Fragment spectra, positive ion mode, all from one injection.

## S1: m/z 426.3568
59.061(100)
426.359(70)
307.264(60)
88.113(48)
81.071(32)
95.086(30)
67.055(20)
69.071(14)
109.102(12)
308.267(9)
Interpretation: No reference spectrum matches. Formula: undetermined. By mass alone: 109.102 C8H13+, 95.086 C7H11+, 88.113 C5H14N+, 81.071 C6H9+, 69.071 C5H9+, 67.055 C5H7+, 59.061 C2H7N2+. Elutes at 207 s.

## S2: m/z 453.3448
453.345(100) <precursor>
102.128(82) <C6H16N+>
114.092(48) <C6H12NO+>
209.166(38) <C12H21N2O+>
435.335(30) <C24H43N4O3+>
322.249(19) <C18H32N3O2+>
96.082(15) <C6H10N+>
89.060(11)
226.192(10) <C12H24N3O+>
113.108(9) <C6H13N2+>
Interpretation: Ion formula C24H45N4O4+; adduct and structure open. Class: Lactams. A better scan would help confirm this. Elutes at 102 s.

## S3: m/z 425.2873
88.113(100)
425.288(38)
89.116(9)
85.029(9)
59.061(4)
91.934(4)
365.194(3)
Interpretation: Ion formula C22H42NaO6+; adduct and structure open. This ion alone may not settle the call. Much of the strong signal is not assigned to this ion. Elutes at 261 s.

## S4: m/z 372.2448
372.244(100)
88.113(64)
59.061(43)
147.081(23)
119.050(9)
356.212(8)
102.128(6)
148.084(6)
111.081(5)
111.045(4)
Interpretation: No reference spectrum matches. Formula: undetermined. By mass alone: 102.128 C6H16N+, 88.113 C5H14N+, 59.061 C2H7N2+. Elutes at 120 s.

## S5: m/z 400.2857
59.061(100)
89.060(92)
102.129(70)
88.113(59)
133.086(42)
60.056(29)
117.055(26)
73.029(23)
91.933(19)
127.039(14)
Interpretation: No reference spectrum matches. Formula: undetermined. By mass alone: 117.055 C5H9O3+, 102.129 C6H16N+, 89.060 C4H9O2+, 88.113 C5H14N+, 73.029 C3H5O2+, 59.061 C2H7N2+. Elutes at 102 s.

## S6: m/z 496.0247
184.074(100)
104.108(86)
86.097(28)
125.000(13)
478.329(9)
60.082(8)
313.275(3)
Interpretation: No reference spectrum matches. Formula: undetermined. By mass alone: 104.108 C5H14NO+, 86.097 C5H12N+, 60.082 C3H10N+. Elutes at 235 s.

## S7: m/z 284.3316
284.332(100) <precursor>
60.082(10) <C3H10N+>
57.071(3) <C4H9+>
271.228(2)
71.086(2) <C5H11+>
91.931(2)
85.102(1) <C6H13+>
95.086(1)
81.071(1)
113.097(1)
Interpretation: Tentatively cetrimonium, CCCCCCCCCCCCCCCC[N+](C)(C)C or a related isomer (C19H42N, [M]+). Class: Organonitrogen compounds. Elutes at 225 s.
Possible structures for C19H42N [M]+ (probability): 0.55 cetrimonium, CCCCCCCCCCCCCCCC[N+](C)(C)C; 0.04 trimethyl(4,8,12-trimethyltridecyl)azanium, CC(C)CCCC(C)CCCC(C)CCC[N+](C)(C)C; 0.41 none of these

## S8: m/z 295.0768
295.075(100) <precursor>
267.056(52) <C15H10ClN3+•>
268.060(7)
133.065(7)
59.061(6)
241.053(5) <C14H10ClN2+>
113.060(5)
192.032(4) <C9H7ClN3+>
138.010(3) <C7H5ClN+>
109.065(3)
Interpretation: [M+H]+ of C16H11ClN4; best candidate, uncertain: estazolam, Clc1ccc2c(c1)C(c1ccccc1)=NCc1nncn1-2. Class: Benzodiazepines. Elutes at 116 s.
Possible structures for C16H11ClN4 [M+H]+ (probability): 0.61 estazolam, Clc1ccc2c(c1)C(c1ccccc1)=NCc1nncn1-2; 0.39 none of these

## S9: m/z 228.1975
95.086(100) <C7H11+>
187.145(93)
84.960(71)
109.102(68) <C8H13+>
81.071(53) <C6H9+>
83.086(43) <C6H11+>
175.148(39) <C13H19+>
74.061(35) <C3H8NO+>
67.055(34) <C5H7+>
114.092(30) <C6H12NO+>
Interpretation: [M+H]+ of C13H25NO2; best candidate, uncertain: 1-(heptan-2-ylamino)cyclopentane-1-carboxylic acid, CCCCCC(C)NC1(C(=O)O)CCCC1. Elutes at 114 s.
Possible structures for C13H25NO2 [M+H]+ (probability): 0.51 1-(heptan-2-ylamino)cyclopentane-1-carboxylic acid, CCCCCC(C)NC1(C(=O)O)CCCC1; 0.49 none of these

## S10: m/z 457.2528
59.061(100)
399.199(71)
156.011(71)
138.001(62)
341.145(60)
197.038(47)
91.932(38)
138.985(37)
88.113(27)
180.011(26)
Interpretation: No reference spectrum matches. Tentative formulas, best first: C26H37N2O3S+, score 0.19. By mass alone: 88.113 C5H14N+, 59.061 C2H7N2+. Elutes at 287 s.

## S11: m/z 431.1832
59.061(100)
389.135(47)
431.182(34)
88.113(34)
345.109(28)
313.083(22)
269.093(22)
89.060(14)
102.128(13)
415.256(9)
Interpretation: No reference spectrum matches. Tentative formulas, best first: C22H27N2O7+, score 0.14. By mass alone: 102.128 C6H16N+, 89.060 C4H9O2+, 88.113 C5H14N+, 59.061 C2H7N2+. Elutes at 110 s.

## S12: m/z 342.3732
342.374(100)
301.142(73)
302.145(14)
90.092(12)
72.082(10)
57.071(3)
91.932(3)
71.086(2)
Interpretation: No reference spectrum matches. Formula: undetermined. By mass alone: 90.092 C4H12NO+, 72.082 C4H10N+. Elutes at 284 s.

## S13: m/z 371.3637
282.280(100) <C18H36NO+>
90.092(35) <C4H12NO+>
283.283(15)
371.364(14) <precursor>
227.128(13)
121.065(9) <C8H9O+>
71.086(7) <C5H11+>
331.225(5)
57.071(4) <C4H9+>
89.061(4)
Interpretation: Ion C22H47N2O2+, likely [M]+ of C22H47N2O2; structure open. Elutes at 226 s.
Possible structures for C22H47N2O2 [M]+ (probability): 0.24 CCCCCCCCCCCCCCC(=O)NCCC[N+](C)(C)CCO; 0.15 CCCCCCCCCCCCCCCC(=O)NCC[N+](C)(C)CCO (in silico); 0.61 none of these

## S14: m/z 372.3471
283.264(100) <C18H35O2+>
372.348(45) <precursor>
284.268(13)
71.086(6) <C5H11+>
57.071(6) <C4H9+>
91.931(5)
85.102(4) <C6H13+>
69.071(3)
59.061(3)
Interpretation: Likely 2-hexadecanoyloxyethyl-(2-hydroxyethyl)-dimethylazanium, CCCCCCCCCCCCCCCC(=O)OCC[N+](C)(C)CCO or a close isomer (C22H46NO3, [M]+). Elutes at 242 s.
Possible structures for C22H46NO3 [M]+ (probability): 0.78 2-hexadecanoyloxyethyl-(2-hydroxyethyl)-dimethylazanium, CCCCCCCCCCCCCCCC(=O)OCC[N+](C)(C)CCO; 0.22 none of these

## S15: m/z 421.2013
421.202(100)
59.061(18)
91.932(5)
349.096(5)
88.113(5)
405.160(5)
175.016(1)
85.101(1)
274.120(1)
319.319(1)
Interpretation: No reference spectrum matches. Tentative formulas, best first: C22H30KN4O2+, score 0.60. The first would be C22H30N4O2 as [M+K]+. Assuming C22H30KN4O2+: assigned ions: 175.016 C8H8KO2+, 88.113 C5H14N+, 85.101 C6H13+, 59.061 C2H7N2+. Elutes at 153 s.

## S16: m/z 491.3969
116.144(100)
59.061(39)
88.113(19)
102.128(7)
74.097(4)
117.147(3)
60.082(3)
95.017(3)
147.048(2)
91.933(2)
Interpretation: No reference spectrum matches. Tentative formulas, best first: C33H51N2O+, score 0.12; C28H51N4O3+, score 0.09. By mass alone: 116.144 C7H18N+, 102.128 C6H16N+, 88.113 C5H14N+, 59.061 C2H7N2+. Elutes at 120 s.

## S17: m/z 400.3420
281.248(100) <C18H33O2+>
400.343(51) <precursor>
59.061(28)
271.155(23)
89.060(16)
282.252(15)
121.065(14) <C8H9O+>
69.071(13) <C5H9+>
71.087(12) <C5H11+>
83.086(12) <C6H11+>
Interpretation: Best ion formula, uncertain: C23H46NO4+. Elutes at 191 s.

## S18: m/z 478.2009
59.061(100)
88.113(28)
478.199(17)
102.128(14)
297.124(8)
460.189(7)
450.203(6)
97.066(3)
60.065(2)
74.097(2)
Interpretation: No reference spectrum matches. Formula: undetermined. By mass alone: 102.128 C6H16N+, 88.113 C5H14N+, 59.061 C2H7N2+. Elutes at 114 s.

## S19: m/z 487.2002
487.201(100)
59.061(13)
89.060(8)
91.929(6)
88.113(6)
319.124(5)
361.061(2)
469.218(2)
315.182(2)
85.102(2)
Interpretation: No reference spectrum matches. Formula: undetermined. By mass alone: 89.060 C4H9O2+, 88.113 C5H14N+, 85.102 C6H13+, 59.061 C2H7N2+. Elutes at 252 s.

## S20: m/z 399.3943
310.311(100) <C20H40NO+>
90.092(32) <C4H12NO+>
311.314(17)
399.395(17) <precursor>
91.931(10)
59.061(6) <C2H7N2+>
310.275(3)
Interpretation: Tentatively CCCCCCCCCCCCCCCCC(=O)NCCC[N+](C)(C)CCO or a related isomer (C24H51N2O2, [M]+). Class: Fatty Acyls. Elutes at 294 s.
Possible structures (probability): 0.12 2-hydroxyethyl-dimethyl-[2-(octadecanoylamino)ethyl]azanium, CCCCCCCCCCCCCCCCCC(=O)NCC[N+](C)(C)CCO as [M]+; 0.11 CCCCCCCCCCCCCCCCC(=O)NCCC[N+](C)(C)CCO as [M]+; 0.03 N-[2-[ethyl(2-hydroxyethyl)amino]ethyl]octadecanamide, CCCCCCCCCCCCCCCCCC(=O)NCCN(CC)CCO as [M+H]+; 0.74 none of these

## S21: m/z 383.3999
324.327(100) <C21H42NO+>
103.076(25)
383.401(22) <precursor>
325.331(16)
95.086(6) <C7H11+>
81.071(6) <C6H9+>
71.086(6) <C5H11+>
59.050(5) <C3H7O+>
59.061(5) <C2H7N2+>
338.341(5)
Interpretation: Best ion formula, uncertain: C24H51N2O+. Elutes at 295 s.
Possible structures (probability): 0.13 trimethyl-[3-(octadecanoylamino)propyl]azanium, CCCCCCCCCCCCCCCCCC(=O)NCCC[N+](C)(C)C as [M]+; 0.09 trimethyl-[2-[methyl(octadecanoyl)amino]ethyl]azanium, CCCCCCCCCCCCCCCCCC(=O)N(C)CC[N+](C)(C)C as [M]+; 0.05 N-[3-(propylamino)propyl]octadecanamide, CCCCCCCCCCCCCCCCCC(=O)NCCCNCCC as [M+H]+; 0.05 N-[3-[ethyl(methyl)amino]propyl]octadecanamide, CCCCCCCCCCCCCCCCCC(=O)NCCCN(C)CC as [M+H]+; 0.05 N-[3-[ethyl(methyl)amino]propyl]-16-methylheptadecanamide, CCN(C)CCCNC(=O)CCCCCCCCCCCCCCC(C)C as [M+H]+; 0.63 none of these

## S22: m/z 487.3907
487.391(100) <precursor>
445.344(28) <C27H45N2O3+>
112.113(13) <C7H14N+>
70.066(11) <C4H8N+>
358.275(8) <C23H36NO2+>
89.060(8)
59.061(7) <C2H7N2+>
88.113(6) <C5H14N+>
312.162(5)
446.347(4)
Interpretation: [M]+ of C30H51N2O3; best candidate, uncertain: C=CC[N+]1(C2CC3C4CCC5CC(O)C(N6CCOCC6)CC5(C)C4CCC3(C)C2O)CCCC1. Class: Steroids and steroid derivatives. Elutes at 103 s.
Possible structures for C30H51N2O3 [M]+ (probability): 0.64 C=CC[N+]1(C2CC3C4CCC5CC(O)C(N6CCOCC6)CC5(C)C4CCC3(C)C2O)CCCC1; 0.36 none of these

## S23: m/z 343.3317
282.280(100) <C18H36NO+>
307.311(75) <C20H39N2+>
343.333(42) <precursor>
302.146(28)
301.141(23)
308.316(18)
305.295(16)
283.283(13)
326.305(12) <C20H40NO2+>
89.060(12)
Interpretation: Best ion formula, uncertain: C20H43N2O2+. Elutes at 235 s.

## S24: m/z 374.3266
255.232(100) <C16H31O2+>
374.327(36) <precursor>
355.285(22)
356.288(13)
85.102(13) <C6H13+>
256.236(13)
69.071(12) <C5H9+>
83.086(11) <C6H11+>
95.086(11) <C7H11+>
81.071(10) <C6H9+>
Interpretation: Best ion formula, uncertain: C21H44NO4+. This ion alone may not settle the call. Elutes at 185 s.

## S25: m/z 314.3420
314.342(100) <precursor>
90.092(14) <C4H12NO+>
72.082(10) <C4H10N+>
57.071(2) <C4H9+>
71.086(2) <C5H11+>
91.931(2)
85.102(1) <C6H13+>
279.233(1)
297.243(1)
279.281(1)
Interpretation: Likely hexadecyl-(2-hydroxyethyl)-dimethylazanium, CCCCCCCCCCCCCCCC[N+](C)(C)CCO or a close isomer (C20H44NO, [M]+). Class: Organonitrogen compounds. Elutes at 220 s.
Possible structures for C20H44NO [M]+ (probability): 0.73 hexadecyl-(2-hydroxyethyl)-dimethylazanium, CCCCCCCCCCCCCCCC[N+](C)(C)CCO; 0.27 none of these

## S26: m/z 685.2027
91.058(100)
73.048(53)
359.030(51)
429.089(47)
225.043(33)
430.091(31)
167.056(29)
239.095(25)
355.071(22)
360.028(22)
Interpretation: Likely siloxane background ion. Elutes at 131 s.

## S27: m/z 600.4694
89.060(100) <C4H9O2+>
59.061(42)
133.087(40) <C6H13O3+>
583.439(31)
600.471(27) <precursor>
71.086(22) <C5H11+>
57.071(19) <C4H9+>
85.102(18) <C6H13+>
177.112(15) <C8H17O4+>
88.113(12)
Interpretation: Likely Polidocanol, CCCCCCCCCCCCOCCOCCOCCOCCOCCOCCOCCOCCOCCO or a close isomer (C30H62O10, [M+NH4]+). Class: Organooxygen compounds. Elutes at 225 s.
Possible structures for C30H62O10 [M+NH4]+ (probability): 0.80 Polidocanol, CCCCCCCCCCCCOCCOCCOCCOCCOCCOCCOCCOCCOCCO; 0.20 none of these

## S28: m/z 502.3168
133.102(100) <C10H13+>
149.097(31) <C10H13O+>
59.061(25)
189.113(17) <C9H17O4+>
171.102(16) <C9H15O3+>
91.055(14) <C7H7+ benzyl/tropylium>
85.065(13) <C5H9O+>
111.081(11) <C7H11O+>
134.105(10)
91.932(10)
Interpretation: Likely CCCc1ccc(C2OC(C(O)CO)C3OC(c4ccc(CCC)cc4)OC(CCC)C3O2)cc1 (C29H40O6, [M+NH4]+). Elutes at 227 s.
Possible structures for C29H40O6 [M+NH4]+ (probability): 0.78 CCCc1ccc(C2OC(C(O)CO)C3OC(c4ccc(CCC)cc4)OC(CCC)C3O2)cc1; 0.22 none of these

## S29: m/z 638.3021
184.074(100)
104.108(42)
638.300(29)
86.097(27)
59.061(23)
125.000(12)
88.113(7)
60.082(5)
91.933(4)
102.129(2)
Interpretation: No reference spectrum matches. Formula: undetermined. By mass alone: 104.108 C5H14NO+, 88.113 C5H14N+, 86.097 C5H12N+, 59.061 C2H7N2+. Elutes at 119 s.

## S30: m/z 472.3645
315.181(100) <C16H27O6+>
59.061(94)
455.338(83) <C26H47O6+>
89.060(73)
121.065(72) <C8H9O+>
133.086(47)
71.086(40) <C5H11+>
88.113(39)
85.102(35) <C6H13+>
165.092(33) <C10H13O2+>
Interpretation: Best ion formula, uncertain: C26H50NO6+. Elutes at 224 s.

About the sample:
Sample origin: Homo sapiens
Acquired on: Q-Exactive
Study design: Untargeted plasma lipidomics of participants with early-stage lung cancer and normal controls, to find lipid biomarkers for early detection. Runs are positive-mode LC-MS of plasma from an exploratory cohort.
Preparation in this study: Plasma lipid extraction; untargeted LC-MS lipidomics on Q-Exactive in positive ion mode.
Method: positive mode LC-MS, Q-Exactive
Material: plasma
Clinical group: early-stage lung cancer
Project: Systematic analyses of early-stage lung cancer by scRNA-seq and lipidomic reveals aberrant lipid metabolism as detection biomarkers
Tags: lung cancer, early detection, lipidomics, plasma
